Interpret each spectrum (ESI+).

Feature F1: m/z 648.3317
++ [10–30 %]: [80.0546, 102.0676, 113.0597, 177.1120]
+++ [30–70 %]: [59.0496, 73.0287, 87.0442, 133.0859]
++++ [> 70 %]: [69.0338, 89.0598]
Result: Low-mass fragments fit 133.0859 C6H13O3+, 113.0597 C6H9O2+, 89.0598 C4H9O2+, 87.0442 C4H7O2+, 73.0287 C3H5O2+, 69.0338 C4H5O+, 59.0496 C3H7O+. Often a marker: 133.0859 (polyethylene glycol unit), 89.0598 (polyethylene glycol unit); isomers are possible. No confident formula. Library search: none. tR 357 s.

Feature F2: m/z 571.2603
+ [≤ 10 %]: [81.0336 [C5H5O+], 85.0286 [C4H5O2+], 109.0283 [C6H5O2+], 127.0756 [C7H11O2+], 173.0812 [C8H13O4+]]
++ [10–30 %]: [95.0492 [C6H7O+], 99.0441 [C5H7O2+], 125.0600 [C7H9O2+], 141.0546 [C7H9O3+]]
++++ [> 70 %]: [155.0703 [C8H11O3+]]
Result: Best ion formula, uncertain: C24H43O15+. tR 362 s.

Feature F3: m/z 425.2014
++ [10–30 %]: [95.0491 [C6H7O+], 109.0286 [C6H5O2+]]
+++ [30–70 %]: [85.0286 [C4H5O2+], 97.0285 [C5H5O2+], 125.0599 [C7H9O2+], 141.0547 [C7H9O3+], 143.0702 [C7H11O3+]]
++++ [> 70 %]: [99.0441 [C5H7O2+], 155.0703 [C8H11O3+], 165.0912 [C10H13O2+]]
Result: Best ion formula, uncertain: C18H33O11+. tR 357 s.

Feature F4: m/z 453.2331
++ [10–30 %]: [95.0492 [C6H7O+], 101.0598 [C5H9O2+], 125.0598 [C7H9O2+], 133.0864 [C6H13O3+], 173.0812 [C8H13O4+], 437.0544]
+++ [30–70 %]: [73.0651 [C4H9O+], 99.0441 [C5H7O2+], 141.0548 [C7H9O3+]]
++++ [> 70 %]: [155.0703 [C8H11O3+]]
Result: Ion C20H37O11+, likely [M+H]+ of C20H36O11; structure open. tR 364 s.

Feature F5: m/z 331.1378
+++ [30–70 %]: [81.0337 [C5H5O+], 95.0491 [C6H7O+], 99.0443 [C5H7O2+], 111.0445 [C6H7O2+], 125.0600 [C7H9O2+], 149.0596 [C9H9O2+ (C6H14O6 lost)]]
++++ [> 70 %]: [109.0286 [C6H5O2+], 113.0597 [C6H9O2+], 141.0548 [C7H9O3+ (C8H14O5 lost)], 155.0704 [C8H11O3+ (C7H12O5 lost)]]
Result: Best ion formula, uncertain: C15H23O8+. tR 359 s.

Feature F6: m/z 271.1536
++ [10–30 %]: [90.0548, 97.0284 [C5H5O2+ (C9H18O3 lost)], 109.0283 [C6H5O2+ (C8H18O3 lost)], 125.0232 [C6H5O3+ (C8H18O2 lost)], 125.0603 [C7H9O2+ (C7H14O3 lost)], 139.0392 [C7H7O3+ (C7H16O2 lost)]]
+++ [30–70 %]: [141.0547 [C7H9O3+ (C7H14O2 lost)], 199.0964 [C10H15O4+ (C4H8O lost)]]
++++ [> 70 %]: [73.0651 [C4H9O+ (C10H14O4 lost)], 271.1534 [precursor]]
Result: Best ion formula, uncertain: C14H23O5+. tR 361 s.

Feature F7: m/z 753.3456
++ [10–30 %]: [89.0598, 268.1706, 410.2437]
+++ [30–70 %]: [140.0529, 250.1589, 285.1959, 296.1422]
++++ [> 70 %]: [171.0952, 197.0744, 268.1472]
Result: Low-mass fragments fit 89.0598 C4H9O2+. No confident formula. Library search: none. tR 359 s.

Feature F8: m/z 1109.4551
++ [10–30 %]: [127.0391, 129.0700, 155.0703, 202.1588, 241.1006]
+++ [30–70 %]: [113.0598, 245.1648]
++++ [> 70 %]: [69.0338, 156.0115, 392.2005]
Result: Low-mass fragments fit 155.0703 C8H11O3+, 129.0700 C10H9+, 127.0391 C6H7O3+, 113.0598 C6H9O2+, 69.0338 C4H5O+. No confident formula. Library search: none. tR 358 s.

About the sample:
Species: Homo sapiens
Acquired on: Q Exactive
Preparation in this study: Fecal samples (200 mg in 1 ml) extracted and analysed by C18 reversed-phase UHPLC on a Thermo Q Exactive in positive mode.
Treatment: stored dry (no buffer)
Material: stool
Method: C18 RP UHPLC positive, Q Exactive
Dataset: Neurogerm Core buffer-stored samples.
Accession: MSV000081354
